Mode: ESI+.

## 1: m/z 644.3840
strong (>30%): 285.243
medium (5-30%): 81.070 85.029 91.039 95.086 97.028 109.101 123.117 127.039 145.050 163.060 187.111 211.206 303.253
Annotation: Best ion formula, uncertain: C29H58NO14+. Eluted at 579 s.
Peaks: 303.253: C17H35O4+; 285.243: C17H33O3+; 211.206: C14H27O+; 187.111: C13H15O+; 163.060: C6H11O5+; 145.050: C6H9O4+; 127.039: C6H7O3+; 123.117: C9H15+; 109.101: C8H13+; 97.028: C5H5O2+; 95.086: C7H11+; 91.039: C3H7O3+; 85.029: C4H5O2+; 81.070: C6H9+

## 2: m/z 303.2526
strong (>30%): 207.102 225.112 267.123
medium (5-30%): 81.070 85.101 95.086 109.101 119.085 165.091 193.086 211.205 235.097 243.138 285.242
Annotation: Likely formula C17H34O4 ([M+H]+, ion C17H35O4+). Some main peaks are unassigned, so the spectrum may be mixed. Eluted at 579 s.

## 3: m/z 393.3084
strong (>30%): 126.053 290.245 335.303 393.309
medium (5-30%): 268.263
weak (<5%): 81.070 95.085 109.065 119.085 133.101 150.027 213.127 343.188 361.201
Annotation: [M+Na]+ of C21H42N2O3; a weak lead is Myristamidopropyl betaine, CCCCCCCCCCCCCC(=O)NCCC[N+](C)(C)CC(=O)[O-] or something close to it. (p = 0.66). Eluted at 580 s.
Peaks: 393.309: precursor; 335.303: C19H40N2NaO+ (loss of C2H2O2); 290.245: C17H33NNaO+; 268.263: C17H34NO+; 126.053: C4H9NNaO2+
Structure candidates for C21H42N2O3 [M+Na]+, most likely first: 0.66 Myristamidopropyl betaine, CCCCCCCCCCCCCC(=O)NCCC[N+](C)(C)CC(=O)[O-]; 0.34 none of these

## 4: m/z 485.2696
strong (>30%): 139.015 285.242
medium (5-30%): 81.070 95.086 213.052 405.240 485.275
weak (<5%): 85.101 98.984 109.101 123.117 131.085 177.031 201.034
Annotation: Low-mass fragments fit 95.086 C7H11+, 81.070 C6H9+. Eluted at 584 s.

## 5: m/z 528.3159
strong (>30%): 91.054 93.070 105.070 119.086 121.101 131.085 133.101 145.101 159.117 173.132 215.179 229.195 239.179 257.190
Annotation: Best ion formula, uncertain: C27H46NO9+. (p = 0.60). Eluted at 585 s.
Peaks: 257.190: C18H25O+; 239.179: C18H23+; 229.195: C17H25+; 215.179: C16H23+; 173.132: C13H17+; 159.117: C12H15+; 145.101: C11H13+; 133.101: C10H13+; 131.085: C10H11+; 121.101: C9H13+; 119.086: C9H11+; 105.070: C8H9+; 93.070: C7H9+; 91.054: C7H7+

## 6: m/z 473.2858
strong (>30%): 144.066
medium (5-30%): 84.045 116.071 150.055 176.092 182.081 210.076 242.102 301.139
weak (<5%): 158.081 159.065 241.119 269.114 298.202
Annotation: [M+H]+ of C23H40N2O8, probably CCCCCCCCCC(=O)NC(CCC(=O)NC(CCC(=O)OC)C(=O)OC)C(=O)OC. Class: Carboxylic acids and derivatives. (p = 0.82). Eluted at 587 s.
Peaks: 301.139: C13H21N2O6+; 242.102: C11H16NO5+; 210.076: C10H12NO4+; 182.081: C9H12NO3+; 176.092: C7H14NO4+ (*NC(CCC(=O)OC)C(=O)OC); 150.055: C8H8NO2+; 144.066: C6H10NO3+; 116.071: C5H10NO2+; 84.045: C4H6NO+
Structure candidates for C23H40N2O8 [M+H]+, most likely first: 0.82 CCCCCCCCCC(=O)NC(CCC(=O)NC(CCC(=O)OC)C(=O)OC)C(=O)OC; 0.18 none of these

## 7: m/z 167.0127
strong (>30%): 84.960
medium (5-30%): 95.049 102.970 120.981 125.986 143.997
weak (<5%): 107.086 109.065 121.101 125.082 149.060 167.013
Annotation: Reads as inorganic or metal-containing ion. (p = 0.80). Eluted at 588 s.

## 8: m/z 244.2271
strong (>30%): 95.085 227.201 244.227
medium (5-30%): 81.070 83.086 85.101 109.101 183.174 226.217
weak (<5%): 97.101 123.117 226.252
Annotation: [M+H]+ of C14H29NO2; a weak lead is N-lauroylethanolamine, CCCCCCCCCCCC(=O)NCCO or something close to it. (p = 0.52). Eluted at 590 s.
Peaks: 244.227: precursor; 227.201: C14H27O2+ (loss of NH3); 226.217: C14H28NO+ (loss of H2O); 183.174: C12H23O+ (loss of C2H7NO); 109.101: C8H13+; 95.085: C7H11+; 85.101: C6H13+; 83.086: C6H11+; 81.070: C6H9+
Structure candidates for C14H29NO2 [M+H]+, most likely first: 0.52 N-lauroylethanolamine, CCCCCCCCCCCC(=O)NCCO; 0.11 N-(3-hydroxypropyl)undecanamide, CCCCCCCCCCC(=O)NCCCO; 0.05 2-aminoethyl dodecanoate, CCCCCCCCCCCC(=O)OCCN; 0.32 none of these

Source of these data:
Source given for the study: environmental samples
Instrument: Q Exactive
Method: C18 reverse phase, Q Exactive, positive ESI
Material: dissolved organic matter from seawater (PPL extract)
Extract: solid phase extraction (PPL), methanol
Study: Lab ETNP 2017 and 2018
